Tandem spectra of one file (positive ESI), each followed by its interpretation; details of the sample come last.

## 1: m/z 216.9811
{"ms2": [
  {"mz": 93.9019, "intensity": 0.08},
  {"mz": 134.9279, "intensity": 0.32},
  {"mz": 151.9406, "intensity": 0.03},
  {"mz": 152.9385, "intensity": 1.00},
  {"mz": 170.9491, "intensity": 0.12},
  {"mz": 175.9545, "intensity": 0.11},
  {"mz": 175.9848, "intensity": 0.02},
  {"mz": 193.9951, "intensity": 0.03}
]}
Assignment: Reads as inorganic or metal-containing ion. Confidence 0.80. RT 0.4 min.

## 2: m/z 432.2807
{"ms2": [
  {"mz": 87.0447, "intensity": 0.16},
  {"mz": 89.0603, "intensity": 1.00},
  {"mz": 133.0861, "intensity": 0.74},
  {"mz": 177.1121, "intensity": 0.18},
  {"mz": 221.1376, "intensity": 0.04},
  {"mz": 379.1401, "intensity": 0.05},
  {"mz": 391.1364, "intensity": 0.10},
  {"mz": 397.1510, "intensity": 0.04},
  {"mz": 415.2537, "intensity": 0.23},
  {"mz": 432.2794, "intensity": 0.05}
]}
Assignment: [M+NH4]+ of C18H38O10, probably Nonaethylene glycol, OCCOCCOCCOCCOCCOCCOCCOCCOCCO. Class: Organooxygen compounds. Confidence 0.86. RT 1.0 min.
Fragment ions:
- 432.2794 C18H42NO10+ (precursor)
- 415.2537 C18H39O10+
- 177.1121 C8H17O4+ from *CCOCCOCCOCCO
- 133.0861 C6H13O3+ from *CCOCCOCCO
- 89.0603 C4H9O2+ from *CCOCCO
- 87.0447 C4H7O2+
Candidates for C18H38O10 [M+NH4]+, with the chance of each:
- 86% Nonaethylene glycol, OCCOCCOCCOCCOCCOCCOCCOCCOCCO
- 14% none of these

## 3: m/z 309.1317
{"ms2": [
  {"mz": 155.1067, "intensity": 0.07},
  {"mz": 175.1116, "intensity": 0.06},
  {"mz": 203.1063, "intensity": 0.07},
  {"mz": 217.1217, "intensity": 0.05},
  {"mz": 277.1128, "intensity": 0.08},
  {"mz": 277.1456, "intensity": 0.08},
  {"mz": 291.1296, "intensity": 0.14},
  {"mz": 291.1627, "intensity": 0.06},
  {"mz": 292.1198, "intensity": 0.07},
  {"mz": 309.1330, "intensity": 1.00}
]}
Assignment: Best ion formula, uncertain: C14H22NaO6+. This ion alone may not settle the call. Confidence 0.79. RT 1.0 min.
Fragment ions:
- 309.1330 C14H22NaO6+ (precursor)
- 203.1063 C13H15O2+
- 175.1116 C12H15O+
- 155.1067 C9H15O2+

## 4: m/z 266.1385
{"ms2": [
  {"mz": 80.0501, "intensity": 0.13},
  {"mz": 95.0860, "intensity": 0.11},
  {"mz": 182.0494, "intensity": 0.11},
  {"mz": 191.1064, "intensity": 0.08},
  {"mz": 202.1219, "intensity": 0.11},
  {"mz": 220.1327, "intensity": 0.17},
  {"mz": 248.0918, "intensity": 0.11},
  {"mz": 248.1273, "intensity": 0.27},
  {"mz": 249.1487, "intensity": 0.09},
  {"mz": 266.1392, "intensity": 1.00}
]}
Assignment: Best ion formula, uncertain: C14H20NO4+. This spectrum alone may not be enough to confirm it. Confidence 0.58. RT 1.1 min.
Fragment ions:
- 266.1392 C14H20NO4+ (precursor)
- 191.1064 C12H15O2+
- 95.0860 C7H11+
- 80.0501 C5H6N+

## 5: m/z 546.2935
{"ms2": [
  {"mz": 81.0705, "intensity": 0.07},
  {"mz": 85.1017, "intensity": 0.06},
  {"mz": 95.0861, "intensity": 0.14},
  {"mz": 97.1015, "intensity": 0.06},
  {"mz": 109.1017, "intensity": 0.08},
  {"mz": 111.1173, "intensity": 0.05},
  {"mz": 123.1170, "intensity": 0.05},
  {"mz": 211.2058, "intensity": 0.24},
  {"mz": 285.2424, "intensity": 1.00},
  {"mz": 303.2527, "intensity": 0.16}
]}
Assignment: A weak lead: SQMG 14:0, C23H44O11S, [M+NH4]+. Confidence 0.67. RT 1.1 min.
Fragment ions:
- 303.2527 C17H35O4+
- 285.2424 C17H33O3+
- 211.2058 C14H27O+
- 123.1170 C9H15+
- 111.1173 C8H15+
- 109.1017 C8H13+
- 97.1015 C7H13+
- 95.0861 C7H11+
- 85.1017 C6H13+
- 81.0705 C6H9+

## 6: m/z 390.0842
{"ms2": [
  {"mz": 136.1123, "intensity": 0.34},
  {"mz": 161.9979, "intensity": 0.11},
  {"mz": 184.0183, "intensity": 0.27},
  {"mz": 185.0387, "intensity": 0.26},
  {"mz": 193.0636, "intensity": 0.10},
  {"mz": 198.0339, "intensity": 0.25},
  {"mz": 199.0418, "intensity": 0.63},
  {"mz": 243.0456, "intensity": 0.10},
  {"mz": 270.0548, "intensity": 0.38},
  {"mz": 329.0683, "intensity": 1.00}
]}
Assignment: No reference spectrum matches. No formula scored well. Low-mass fragments fit 136.1123 C9H14N+. RT 4.5 min.

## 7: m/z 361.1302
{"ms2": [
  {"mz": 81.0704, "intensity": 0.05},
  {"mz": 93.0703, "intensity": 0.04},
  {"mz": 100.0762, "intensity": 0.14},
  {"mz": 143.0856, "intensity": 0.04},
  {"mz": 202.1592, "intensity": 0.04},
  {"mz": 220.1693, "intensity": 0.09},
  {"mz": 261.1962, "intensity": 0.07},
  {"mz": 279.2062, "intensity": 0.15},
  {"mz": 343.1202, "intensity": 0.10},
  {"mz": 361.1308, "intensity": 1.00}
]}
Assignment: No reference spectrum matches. No formula scored well. Losses from the precursor: H2O to 343.1202. Low-mass fragments fit 143.0856 C11H11+, 100.0762 C5H10NO+, 93.0703 C7H9+, 81.0704 C6H9+. RT 5.2 min.

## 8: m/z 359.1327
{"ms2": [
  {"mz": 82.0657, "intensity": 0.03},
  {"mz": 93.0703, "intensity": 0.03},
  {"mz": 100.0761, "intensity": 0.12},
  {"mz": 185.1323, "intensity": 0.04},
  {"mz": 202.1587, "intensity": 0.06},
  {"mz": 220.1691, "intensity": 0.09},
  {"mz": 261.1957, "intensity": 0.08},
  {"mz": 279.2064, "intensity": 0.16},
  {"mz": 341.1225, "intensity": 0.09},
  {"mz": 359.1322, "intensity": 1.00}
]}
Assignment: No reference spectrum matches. No formula scored well. Losses from the precursor: H2O to 341.1225. Low-mass fragments fit 100.0761 C5H10NO+, 93.0703 C7H9+, 82.0657 C5H8N+. RT 5.3 min.

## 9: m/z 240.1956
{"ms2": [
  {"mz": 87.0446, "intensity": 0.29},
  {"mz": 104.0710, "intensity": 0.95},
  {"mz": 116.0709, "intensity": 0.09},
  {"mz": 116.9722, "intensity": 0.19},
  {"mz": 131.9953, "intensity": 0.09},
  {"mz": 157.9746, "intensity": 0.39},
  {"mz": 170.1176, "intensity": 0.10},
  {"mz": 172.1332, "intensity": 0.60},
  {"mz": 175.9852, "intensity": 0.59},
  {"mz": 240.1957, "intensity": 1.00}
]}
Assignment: Best ion formula, uncertain: C14H26NO2+. This spectrum alone may not be enough to confirm it. Confidence 0.69. RT 5.5 min.
Fragment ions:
- 240.1957 C14H26NO2+ (precursor)
- 172.1332 C9H18NO2+
- 170.1176 C9H16NO2+
- 116.0709 C5H10NO2+
- 104.0710 C4H10NO2+
- 87.0446 C4H7O2+

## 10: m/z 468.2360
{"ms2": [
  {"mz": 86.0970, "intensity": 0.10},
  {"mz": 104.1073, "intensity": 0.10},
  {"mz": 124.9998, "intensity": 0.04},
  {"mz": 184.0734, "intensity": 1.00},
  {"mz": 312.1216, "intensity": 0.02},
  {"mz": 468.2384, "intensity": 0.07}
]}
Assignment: A weak lead: LPC 12:2;O2, C20H38NO9P, [M+H]+. Confidence 0.75. RT 5.8 min.
Fragment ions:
- 468.2384 C20H39NO9P+ (precursor)
- 184.0734 C5H15NO4P+
- 124.9998 C2H6O4P+
- 104.1073 C5H14NO+
- 86.0970 C5H12N+

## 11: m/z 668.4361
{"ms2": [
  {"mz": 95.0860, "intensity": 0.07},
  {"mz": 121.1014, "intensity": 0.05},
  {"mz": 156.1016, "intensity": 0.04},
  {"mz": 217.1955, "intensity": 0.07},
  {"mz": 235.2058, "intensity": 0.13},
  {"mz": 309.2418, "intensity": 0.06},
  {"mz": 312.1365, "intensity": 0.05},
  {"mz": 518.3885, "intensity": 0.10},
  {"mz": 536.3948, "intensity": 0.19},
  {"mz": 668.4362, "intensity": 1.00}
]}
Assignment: Best ion formula, uncertain: C36H62NO10+. Confidence 0.53. RT 9.6 min.
Fragment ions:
- 668.4362 C36H62NO10+ (precursor)
- 536.3948 C31H54NO6+
- 312.1365 C19H20O4+•
- 235.2058 C16H27O+
- 217.1955 C16H25+
- 156.1016 C8H14NO2+
- 95.0860 C7H11+

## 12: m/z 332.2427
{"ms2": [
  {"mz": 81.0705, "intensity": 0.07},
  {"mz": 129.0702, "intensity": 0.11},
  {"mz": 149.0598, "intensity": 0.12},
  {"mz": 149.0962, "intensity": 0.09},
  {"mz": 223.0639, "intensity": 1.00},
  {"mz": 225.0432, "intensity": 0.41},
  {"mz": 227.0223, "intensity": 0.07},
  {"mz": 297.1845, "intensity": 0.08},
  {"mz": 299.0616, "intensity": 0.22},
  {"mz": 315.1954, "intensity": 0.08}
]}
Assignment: Reads as siloxane background ion. Confidence 0.95. RT 10.1 min.

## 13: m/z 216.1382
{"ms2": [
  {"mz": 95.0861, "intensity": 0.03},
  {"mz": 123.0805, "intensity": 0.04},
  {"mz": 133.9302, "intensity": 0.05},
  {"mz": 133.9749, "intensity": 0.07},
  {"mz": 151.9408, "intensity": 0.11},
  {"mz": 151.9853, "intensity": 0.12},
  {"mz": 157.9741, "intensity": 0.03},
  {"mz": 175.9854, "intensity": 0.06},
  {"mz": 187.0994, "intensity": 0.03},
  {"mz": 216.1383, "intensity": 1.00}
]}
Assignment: Ion C14H18NO+, likely [M+H]+ of C14H17NO; structure open. RT 11.1 min.

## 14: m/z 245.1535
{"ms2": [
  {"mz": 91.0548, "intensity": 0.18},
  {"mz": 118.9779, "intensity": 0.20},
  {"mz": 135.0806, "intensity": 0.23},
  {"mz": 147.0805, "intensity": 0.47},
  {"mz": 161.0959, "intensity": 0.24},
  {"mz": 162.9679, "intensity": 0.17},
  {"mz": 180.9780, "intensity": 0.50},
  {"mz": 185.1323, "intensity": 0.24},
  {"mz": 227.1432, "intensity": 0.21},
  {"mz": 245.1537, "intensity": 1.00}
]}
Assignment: Composition C16H21O2+; not identified further. Confidence 1.00. RT 11.2 min.
Fragment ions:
- 245.1537 C16H21O2+ (precursor)
- 227.1432 C16H19O+
- 185.1323 C14H17+
- 161.0959 C11H13O+
- 147.0805 C10H11O+
- 135.0806 C9H11O+
- 91.0548 C7H7+

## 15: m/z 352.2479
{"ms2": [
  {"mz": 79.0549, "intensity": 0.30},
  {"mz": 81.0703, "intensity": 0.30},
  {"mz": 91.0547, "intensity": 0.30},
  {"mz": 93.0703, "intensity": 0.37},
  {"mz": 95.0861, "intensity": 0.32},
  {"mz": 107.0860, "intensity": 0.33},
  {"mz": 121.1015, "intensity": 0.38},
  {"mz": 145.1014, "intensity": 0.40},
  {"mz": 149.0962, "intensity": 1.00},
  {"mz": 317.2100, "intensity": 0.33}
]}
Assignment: A weak lead: FA 20:5;O2, C20H30O4, [M+NH4]+. Confidence 0.52. RT 11.4 min.
Fragment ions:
- 149.0962 C10H13O+
- 145.1014 C11H13+
- 107.0860 C8H11+
- 95.0861 C7H11+
- 93.0703 C7H9+
- 91.0547 C7H7+
- 81.0703 C6H9+
- 79.0549 C6H7+

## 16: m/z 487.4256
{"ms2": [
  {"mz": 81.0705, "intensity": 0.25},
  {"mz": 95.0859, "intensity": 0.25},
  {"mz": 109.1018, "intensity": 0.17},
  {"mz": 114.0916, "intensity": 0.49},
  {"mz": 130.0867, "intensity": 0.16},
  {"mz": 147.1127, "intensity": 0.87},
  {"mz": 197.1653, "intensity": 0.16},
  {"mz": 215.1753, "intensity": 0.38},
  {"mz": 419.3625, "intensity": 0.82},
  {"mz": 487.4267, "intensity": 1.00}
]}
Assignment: Best ion formula, uncertain: C31H55N2O2+. Confidence 0.89. RT 11.5 min.
Fragment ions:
- 487.4267 C31H55N2O2+ (precursor)
- 215.1753 C11H23N2O2+
- 197.1653 C11H21N2O+
- 147.1127 C6H15N2O2+
- 130.0867 C6H12NO2+
- 114.0916 C6H12NO+
- 109.1018 C8H13+
- 95.0859 C7H11+
- 81.0705 C6H9+

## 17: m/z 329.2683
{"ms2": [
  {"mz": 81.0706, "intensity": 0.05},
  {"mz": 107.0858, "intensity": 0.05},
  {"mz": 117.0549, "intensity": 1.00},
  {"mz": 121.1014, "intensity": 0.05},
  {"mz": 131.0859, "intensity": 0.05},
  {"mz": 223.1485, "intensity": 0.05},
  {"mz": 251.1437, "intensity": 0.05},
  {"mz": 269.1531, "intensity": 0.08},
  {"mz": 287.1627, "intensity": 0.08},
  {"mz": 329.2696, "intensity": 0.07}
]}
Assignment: Best ion formula, uncertain: C19H37O4+. Confidence 0.79. RT 11.8 min.
Fragment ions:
- 329.2696 C19H37O4+ (precursor)
- 131.0859 C10H11+
- 117.0549 C5H9O3+
- 107.0858 C8H11+
- 81.0706 C6H9+

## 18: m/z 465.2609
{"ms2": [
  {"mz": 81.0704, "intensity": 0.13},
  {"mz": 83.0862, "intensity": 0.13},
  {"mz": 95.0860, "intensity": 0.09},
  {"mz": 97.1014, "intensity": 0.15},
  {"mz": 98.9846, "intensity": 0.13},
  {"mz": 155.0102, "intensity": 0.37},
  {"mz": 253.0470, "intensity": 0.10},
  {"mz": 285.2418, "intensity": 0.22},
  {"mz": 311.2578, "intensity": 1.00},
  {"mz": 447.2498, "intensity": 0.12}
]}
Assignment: A weak lead: LPG 16:1, C22H43O9P, [M+H-H2O]+. Confidence 0.58. RT 11.8 min.
Fragment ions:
- 311.2578 C19H35O3+
- 253.0470 C8H14O7P+
- 155.0102 C3H8O5P+
- 98.9846 H4O4P+
- 97.1014 C7H13+
- 95.0860 C7H11+
- 83.0862 C6H11+
- 81.0704 C6H9+

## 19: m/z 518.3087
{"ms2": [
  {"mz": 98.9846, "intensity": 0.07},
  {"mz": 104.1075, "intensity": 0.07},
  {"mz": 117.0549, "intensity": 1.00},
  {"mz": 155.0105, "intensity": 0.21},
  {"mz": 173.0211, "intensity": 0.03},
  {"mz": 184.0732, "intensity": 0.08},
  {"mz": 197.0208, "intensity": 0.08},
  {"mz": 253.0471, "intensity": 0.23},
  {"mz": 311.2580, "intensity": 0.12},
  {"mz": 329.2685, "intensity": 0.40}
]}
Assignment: A weak lead: LPG 16:0;O, C22H45O10P, [M+NH4]+. Confidence 0.50. RT 11.9 min.
Fragment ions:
- 329.2685 C19H37O4+
- 311.2580 C19H35O3+
- 253.0471 C8H14O7P+
- 197.0208 C5H10O6P+
- 184.0732 C5H15NO4P+
- 155.0105 C3H8O5P+
- 117.0549 C5H9O3+
- 98.9846 H4O4P+

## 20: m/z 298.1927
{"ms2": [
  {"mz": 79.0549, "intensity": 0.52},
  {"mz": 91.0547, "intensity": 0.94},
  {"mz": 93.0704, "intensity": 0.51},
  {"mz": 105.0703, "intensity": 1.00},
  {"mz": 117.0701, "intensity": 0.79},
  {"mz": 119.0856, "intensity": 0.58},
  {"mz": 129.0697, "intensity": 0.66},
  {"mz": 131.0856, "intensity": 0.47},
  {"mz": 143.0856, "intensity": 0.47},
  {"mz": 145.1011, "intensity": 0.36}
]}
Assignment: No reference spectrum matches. Candidate ion formulas, none certain: C16H29NO2P+ (100% of fragment height). Low-mass fragments fit 145.1011 C11H13+, 143.0856 C11H11+, 131.0856 C10H11+, 129.0697 C10H9+, 119.0856 C9H11+, 117.0701 C9H9+, 105.0703 C8H9+, 93.0704 C7H9+, 91.0547 C7H7+, 79.0549 C6H7+. RT 12.7 min.

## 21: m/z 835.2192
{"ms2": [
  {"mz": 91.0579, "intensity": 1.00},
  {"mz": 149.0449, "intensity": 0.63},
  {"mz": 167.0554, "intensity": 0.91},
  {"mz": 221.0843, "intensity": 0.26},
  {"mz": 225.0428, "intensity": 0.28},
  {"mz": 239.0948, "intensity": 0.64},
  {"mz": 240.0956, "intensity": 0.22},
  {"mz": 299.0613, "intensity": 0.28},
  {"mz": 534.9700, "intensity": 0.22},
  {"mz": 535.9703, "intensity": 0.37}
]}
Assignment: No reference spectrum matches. No formula scored well. Low-mass fragments fit 149.0449 C5H9O5+. RT 15.2 min.

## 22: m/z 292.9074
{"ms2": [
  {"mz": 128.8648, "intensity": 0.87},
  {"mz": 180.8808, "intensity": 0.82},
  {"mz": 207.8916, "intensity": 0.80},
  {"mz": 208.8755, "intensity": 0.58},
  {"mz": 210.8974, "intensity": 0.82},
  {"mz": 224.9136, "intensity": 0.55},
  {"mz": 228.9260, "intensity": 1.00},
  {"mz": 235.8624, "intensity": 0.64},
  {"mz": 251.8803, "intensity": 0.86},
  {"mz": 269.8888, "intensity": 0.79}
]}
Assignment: Reads as inorganic or metal-containing ion. Confidence 0.80. RT 15.4 min.

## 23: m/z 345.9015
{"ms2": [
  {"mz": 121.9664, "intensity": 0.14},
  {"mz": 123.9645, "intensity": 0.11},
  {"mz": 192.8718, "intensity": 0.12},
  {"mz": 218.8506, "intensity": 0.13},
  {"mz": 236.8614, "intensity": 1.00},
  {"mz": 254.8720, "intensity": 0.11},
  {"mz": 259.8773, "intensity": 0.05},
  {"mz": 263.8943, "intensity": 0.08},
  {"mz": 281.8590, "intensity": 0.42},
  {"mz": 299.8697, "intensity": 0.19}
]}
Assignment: Reads as inorganic or metal-containing ion. Confidence 0.80. RT 15.4 min.

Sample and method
Source given for the study: environmental samples
MS platform: Q Exactive
Preparation in this study: Solid-phase extracted (PPL) seawater DOM; native spray infusion with or without metal mix (Fe) addition; Q Exactive.
Study design: Surface seawater dissolved organic matter extracts from the California Current Ecosystem were analysed by native electrospray mass spectrometry. Extracts were measured with and without addition of a metal mix to study metal-binding functional metabolomics.
Material: surface seawater DOM (PPL extract)
Treatment: metal mix added
Setting: California Current Ecosystem surface seawater
Method: native electrospray, Q Exactive
Title: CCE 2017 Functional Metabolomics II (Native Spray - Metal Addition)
